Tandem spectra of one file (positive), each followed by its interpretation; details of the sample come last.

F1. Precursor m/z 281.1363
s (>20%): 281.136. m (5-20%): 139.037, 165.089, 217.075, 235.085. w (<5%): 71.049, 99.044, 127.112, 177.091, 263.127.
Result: Precursor loses H2O to 263.127. Fragments with one fitting formula: 71.049 C4H7O+. Retention time: 2.3 min.

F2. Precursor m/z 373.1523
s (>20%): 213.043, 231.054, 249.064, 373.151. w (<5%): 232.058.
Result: Likely metal adduct ion. Retention time: 2.3 min.

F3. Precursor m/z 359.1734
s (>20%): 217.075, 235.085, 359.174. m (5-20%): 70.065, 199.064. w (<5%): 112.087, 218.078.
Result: Likely metal adduct ion. Retention time: 2.4 min.

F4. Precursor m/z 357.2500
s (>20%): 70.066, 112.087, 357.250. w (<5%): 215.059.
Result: Formula candidates: C17H33N4O4+ (score 0.65, explains 80%). Top candidate: [M+H]+ of C17H32N4O4. Under C17H33N4O4+: fragment formulas: 112.087 C5H10N3+, 70.066 C4H8N+. Retention time: 2.4 min.

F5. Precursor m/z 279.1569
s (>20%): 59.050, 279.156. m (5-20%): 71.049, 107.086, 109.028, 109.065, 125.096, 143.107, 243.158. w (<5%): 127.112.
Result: Ion C14H24NaO4+, likely [M+Na]+ of C14H24O4; structure open. Retention time: 2.4 min.
Annotated peaks: m/z 59.050 C3H7O+ | m/z 71.049 C4H7O+ | m/z 107.086 C8H11+ | m/z 109.028 C6H5O2+ | m/z 109.065 C7H9O+ | m/z 127.112 C8H15O+ | m/z 143.107 C8H15O2+ | m/z 279.156 C14H24NaO4+ precursor

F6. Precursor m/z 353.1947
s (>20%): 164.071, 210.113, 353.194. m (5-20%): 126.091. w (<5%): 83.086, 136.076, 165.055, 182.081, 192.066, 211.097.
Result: Ion formula probably C17H30NaO6+. A better scan would help confirm this. Retention time: 2.4 min.

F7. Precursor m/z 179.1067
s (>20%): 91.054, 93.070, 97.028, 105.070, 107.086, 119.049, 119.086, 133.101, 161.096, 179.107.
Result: Ion C11H15O2+, likely [M+H]+ of C11H14O2; structure open. Retention time: 2.4 min.
Annotated peaks: m/z 91.054 C7H7+ (loss of C4H8O2) | m/z 93.070 C7H9+ (loss of C4H6O2) | m/z 97.028 C5H5O2+ (loss of C6H10) | m/z 105.070 C8H9+ (loss of C3H6O2) | m/z 107.086 C8H11+ (loss of C3H4O2) | m/z 119.049 C8H7O+ (loss of C3H8O) | m/z 119.086 C9H11+ (loss of C2H4O2) | m/z 161.096 C11H13O+ (loss of H2O) | m/z 179.107 C11H15O2+ precursor

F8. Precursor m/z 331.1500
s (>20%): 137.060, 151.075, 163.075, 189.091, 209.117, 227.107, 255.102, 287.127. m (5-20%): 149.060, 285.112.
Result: No confident match or formula. Retention time: 2.5 min.

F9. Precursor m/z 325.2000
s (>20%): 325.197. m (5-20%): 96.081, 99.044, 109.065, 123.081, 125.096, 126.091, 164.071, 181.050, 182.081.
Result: Fragments with one fitting formula: 96.081 C6H10N+. Retention time: 2.5 min.

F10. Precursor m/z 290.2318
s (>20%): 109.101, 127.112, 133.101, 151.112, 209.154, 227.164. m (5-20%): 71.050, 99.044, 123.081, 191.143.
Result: Ion C15H32NO4+, likely [M+NH4]+ of C15H28O4; structure open. Retention time: 2.5 min.
Annotated peaks: m/z 71.050 C4H7O+ | m/z 99.044 C5H7O2+ | m/z 109.101 C8H13+ | m/z 127.112 C8H15O+ | m/z 151.112 C10H15O+ | m/z 191.143 C13H19O+ (loss of C2H13NO3) | m/z 209.154 C13H21O2+ (loss of C2H11NO2) | m/z 227.164 C13H23O3+ (loss of C2H9NO)

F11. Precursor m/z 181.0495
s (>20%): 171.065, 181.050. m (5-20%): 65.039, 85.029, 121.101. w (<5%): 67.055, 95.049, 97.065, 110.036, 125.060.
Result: Tentatively Syringic acid, COc1cc(C(=O)O)cc(OC)c1O (C9H10O5, [M+H-H2O]+). Retention time: 2.5 min.
Structure candidates for C9H10O5 [M+H-H2O]+, most likely first: Syringic acid, COc1cc(C(=O)O)cc(OC)c1O 0.56 | 3-Hydroxy-4,5-dimethoxybenzoic acid, COc1cc(C(=O)O)cc(O)c1OC 0.05 | other 0.39
Annotated peaks: m/z 65.039 C5H5+ | m/z 67.055 C5H7+ | m/z 85.029 C4H5O2+ (loss of C5H4O2) | m/z 95.049 C6H7O+ (loss of C3H2O3) | m/z 97.065 C6H9O+ (loss of C3O3) | m/z 110.036 C6H6O2+• | m/z 125.060 C7H9O2+ (loss of C2O2) | m/z 181.050 C9H9O4+ precursor

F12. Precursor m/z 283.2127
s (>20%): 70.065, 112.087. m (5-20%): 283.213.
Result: Formula candidates: C14H27N4O2+ (score 0.65, explains 86%). Top candidate: [M+H]+ of C14H26N4O2. Under C14H27N4O2+: assigned ions: 112.087 C5H10N3+, 70.065 C4H8N+. Retention time: 2.5 min.

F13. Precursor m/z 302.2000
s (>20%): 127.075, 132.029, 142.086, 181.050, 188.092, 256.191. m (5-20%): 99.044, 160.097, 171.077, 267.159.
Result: No annotation. Retention time: 2.5 min.

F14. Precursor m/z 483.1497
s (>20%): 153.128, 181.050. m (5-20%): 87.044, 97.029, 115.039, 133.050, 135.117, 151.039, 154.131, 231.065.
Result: Tentatively 4-Hydroxy-2-methoxyphenol 1-O-(6-O-syringoyl)glucoside, COc1cc(O)ccc1OC1OC(COC(=O)c2cc(OC)c(O)c(OC)c2)C(O)C(O)C1O or a related isomer (C22H26O12, [M+H]+). Class: Tannins. Retention time: 2.5 min.
Structure candidates for C22H26O12 [M+H]+, most likely first: COc1cc(OC2OC(COC(=O)c3cc(OC)c(O)c(OC)c3)C(O)C(O)C2O)ccc1O 0.13 | 4-Hydroxy-2-methoxyphenol 1-O-(6-O-syringoyl)glucoside, COc1cc(O)ccc1OC1OC(COC(=O)c2cc(OC)c(O)c(OC)c2)C(O)C(O)C1O 0.07 | other 0.80
Annotated peaks: m/z 87.044 C4H7O2+ | m/z 97.029 C5H5O2+ | m/z 115.039 C5H7O3+ | m/z 133.050 C5H9O4+ | m/z 151.039 C8H7O3+ | m/z 153.128 C10H17O+ | m/z 181.050 C9H9O4+ | m/z 231.065 C13H11O4+

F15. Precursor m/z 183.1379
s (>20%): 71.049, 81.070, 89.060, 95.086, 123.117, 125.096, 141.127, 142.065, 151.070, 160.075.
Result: Ion C11H19O2+, likely [M+H]+ of C11H18O2; structure open. Retention time: 2.5 min.
Annotated peaks: m/z 71.049 C4H7O+ | m/z 81.070 C6H9+ | m/z 95.086 C7H11+ (loss of C4H8O2) | m/z 123.117 C9H15+ (loss of C2H4O2) | m/z 141.127 C9H17O+ (loss of C2H2O)

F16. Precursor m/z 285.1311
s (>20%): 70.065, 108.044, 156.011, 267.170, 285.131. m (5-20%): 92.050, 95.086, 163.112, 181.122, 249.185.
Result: Fragments with one fitting formula: 95.086 C7H11+, 92.050 C6H6N+, 70.065 C4H8N+. Retention time: 2.5 min.

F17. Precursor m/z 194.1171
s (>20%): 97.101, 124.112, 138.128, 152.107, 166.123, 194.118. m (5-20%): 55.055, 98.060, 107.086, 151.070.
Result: Ion formula probably C11H16NO2+. Retention time: 2.5 min.
Annotated peaks: m/z 55.055 C4H7+ | m/z 97.101 C7H13+ (loss of C4H3NO2) | m/z 98.060 C5H8NO+ (loss of C6H8O) | m/z 107.086 C8H11+ (loss of C3H5NO2) | m/z 124.112 C8H14N+ (loss of C3H2O2) | m/z 138.128 C9H16N+ (loss of C2O2) | m/z 152.107 C9H14NO+ (loss of C2H2O) | m/z 166.123 C10H16NO+ (loss of CO) | m/z 194.118 C11H16NO2+ precursor

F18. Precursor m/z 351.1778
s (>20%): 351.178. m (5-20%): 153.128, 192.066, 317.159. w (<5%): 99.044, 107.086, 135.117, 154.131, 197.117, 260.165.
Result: Fragments with one fitting formula: 153.128 C10H17O+, 107.086 C8H11+, 99.044 C5H7O2+. Retention time: 2.6 min.

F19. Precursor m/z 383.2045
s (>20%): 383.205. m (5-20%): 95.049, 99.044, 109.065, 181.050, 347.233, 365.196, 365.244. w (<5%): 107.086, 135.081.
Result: Precursor loses H2O to 365.196. Fragments with one fitting formula: 107.086 C8H11+, 99.044 C5H7O2+. Retention time: 2.6 min.

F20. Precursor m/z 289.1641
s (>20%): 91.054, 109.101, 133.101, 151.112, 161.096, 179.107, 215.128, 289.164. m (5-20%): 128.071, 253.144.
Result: A weak lead: MG 11:2;O2, C14H24O6, [M+H]+. Retention time: 2.6 min.
Annotated peaks: m/z 91.054 C7H7+ | m/z 109.101 C8H13+ | m/z 151.112 C10H15O+ | m/z 161.096 C11H13O+ | m/z 179.107 C11H15O2+ | m/z 215.128 C11H19O4+ (loss of C3H6O2) | m/z 253.144 C14H21O4+ (loss of 2 H2O) | m/z 289.164 C14H25O6+ precursor

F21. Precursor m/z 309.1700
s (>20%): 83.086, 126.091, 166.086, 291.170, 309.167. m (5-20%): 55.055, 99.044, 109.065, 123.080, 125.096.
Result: Fragments with one fitting formula: 83.086 C6H11+, 55.055 C4H7+. Retention time: 2.6 min.

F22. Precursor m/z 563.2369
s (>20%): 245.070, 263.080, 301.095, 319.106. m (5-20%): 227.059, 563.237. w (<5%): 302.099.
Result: Formula candidates: C29H36N2NaO8+ (score 0.19, explains 100%). Retention time: 2.6 min.

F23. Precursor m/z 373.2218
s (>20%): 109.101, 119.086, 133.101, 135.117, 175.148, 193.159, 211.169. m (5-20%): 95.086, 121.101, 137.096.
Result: Ion C19H33O7+, likely [M+H]+ of C19H32O7; structure open. Class: Fatty Acyls. Retention time: 2.7 min.
Structure candidates for C19H32O7 [M+H]+, most likely first: CC1=CC(=O)CC(C)(C)C1CCC(C)OC1OC(CO)C(O)C(O)C1O 0.12 | other 0.88
Annotated peaks: m/z 95.086 C7H11+ | m/z 109.101 C8H13+ | m/z 119.086 C9H11+ | m/z 137.096 C9H13O+ | m/z 175.148 C13H19+ | m/z 193.159 C13H21O+ | m/z 211.169 C13H23O2+

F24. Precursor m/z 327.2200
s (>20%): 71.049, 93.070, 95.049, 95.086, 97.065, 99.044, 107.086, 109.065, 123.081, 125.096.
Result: Fragments with one fitting formula: 107.086 C8H11+, 95.086 C7H11+, 93.070 C7H9+, 71.049 C4H7O+. Retention time: 2.7 min.

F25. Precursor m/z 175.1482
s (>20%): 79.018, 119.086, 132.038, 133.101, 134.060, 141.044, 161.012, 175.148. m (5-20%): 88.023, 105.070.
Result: Ion formula probably C13H19+. Retention time: 2.7 min.

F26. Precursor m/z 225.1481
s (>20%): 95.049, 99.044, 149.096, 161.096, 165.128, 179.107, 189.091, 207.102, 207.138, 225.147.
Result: Precursor loses H2O to 207.138, C2H6O to 179.107, C2H4O2 to 165.128. Retention time: 2.7 min.

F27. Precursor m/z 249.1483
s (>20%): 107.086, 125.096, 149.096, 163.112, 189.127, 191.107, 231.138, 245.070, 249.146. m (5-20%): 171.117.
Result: Precursor loses H2O to 231.138, C2H4O2 to 189.127. Fragments with one fitting formula: 171.117 C13H15+, 107.086 C8H11+. Retention time: 2.8 min.

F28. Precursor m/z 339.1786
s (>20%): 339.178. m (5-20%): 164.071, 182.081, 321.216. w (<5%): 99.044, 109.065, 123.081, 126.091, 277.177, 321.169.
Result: Precursor loses H2O to 321.169. Fragments with one fitting formula: 99.044 C5H7O2+. Retention time: 2.8 min.

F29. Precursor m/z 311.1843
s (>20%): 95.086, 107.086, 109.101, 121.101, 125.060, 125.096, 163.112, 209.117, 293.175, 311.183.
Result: Ion formula probably C17H27O5+. A better scan would help confirm this. Retention time: 2.8 min.
Annotated peaks: m/z 95.086 C7H11+ | m/z 107.086 C8H11+ | m/z 109.101 C8H13+ | m/z 125.060 C7H9O2+ | m/z 163.112 C11H15O+ | m/z 209.117 C12H17O3+ | m/z 293.175 C17H25O4+ (loss of H2O) | m/z 311.183 C17H27O5+ precursor

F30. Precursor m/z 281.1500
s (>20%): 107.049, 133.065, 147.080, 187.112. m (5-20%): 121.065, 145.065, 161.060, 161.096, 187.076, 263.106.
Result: Formula candidates: C14H21N2O4+ (score 0.38, explains 88%). Retention time: 2.8 min.

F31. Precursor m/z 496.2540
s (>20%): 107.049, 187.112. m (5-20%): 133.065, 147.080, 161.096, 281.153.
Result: Tentatively OCC1OC(OC(CCc2ccc(O)cc2)CC(O)CCc2ccc(O)cc2)C(O)C(O)C1O or a related isomer (C25H34O9, [M+NH4]+). Retention time: 2.8 min.
Structure candidates for C25H34O9 [M+NH4]+, most likely first: OCC1OC(OC(CCc2ccc(O)cc2)CC(O)CCc2ccc(O)cc2)C(O)C(O)C1O 0.52 | OCC1OC(OC(CCc2ccc(O)cc2)C(O)CCCc2ccc(O)cc2)C(O)C(O)C1O 0.06 | other 0.42
Annotated peaks: m/z 107.049 C7H7O+ | m/z 133.065 C9H9O+ | m/z 147.080 C10H11O+ | m/z 161.096 C11H13O+ | m/z 187.112 C13H15O+

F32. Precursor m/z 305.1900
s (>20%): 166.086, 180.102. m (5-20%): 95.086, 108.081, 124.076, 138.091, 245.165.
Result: Fragments with one fitting formula: 95.086 C7H11+. Retention time: 2.8 min.

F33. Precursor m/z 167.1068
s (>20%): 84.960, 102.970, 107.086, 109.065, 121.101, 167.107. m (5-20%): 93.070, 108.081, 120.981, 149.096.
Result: Ion C10H15O2+, likely [M+H]+ of C10H14O2; structure open. Retention time: 2.8 min.

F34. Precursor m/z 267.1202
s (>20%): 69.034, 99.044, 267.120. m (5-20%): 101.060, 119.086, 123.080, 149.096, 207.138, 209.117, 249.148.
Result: Ion formula probably C12H20NaO5+. Retention time: 2.9 min.
Annotated peaks: m/z 69.034 C4H5O+ | m/z 99.044 C5H7O2+ | m/z 101.060 C5H9O2+ | m/z 119.086 C9H11+ | m/z 149.096 C10H13O+ | m/z 209.117 C12H17O3+ (loss of H3NaO2) | m/z 267.120 C12H20NaO5+ precursor

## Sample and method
Source: Homo sapiens
MS platform: Q Exactive
Preparation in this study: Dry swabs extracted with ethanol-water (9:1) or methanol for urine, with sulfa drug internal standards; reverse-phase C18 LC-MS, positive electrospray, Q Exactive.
Clinical group: healthy
Method: C18 positive ESI, Q Exactive
Material: feces
Extract: ethanol-water (9:1)
Title: Amerindians UrbanizationGradient
Accession: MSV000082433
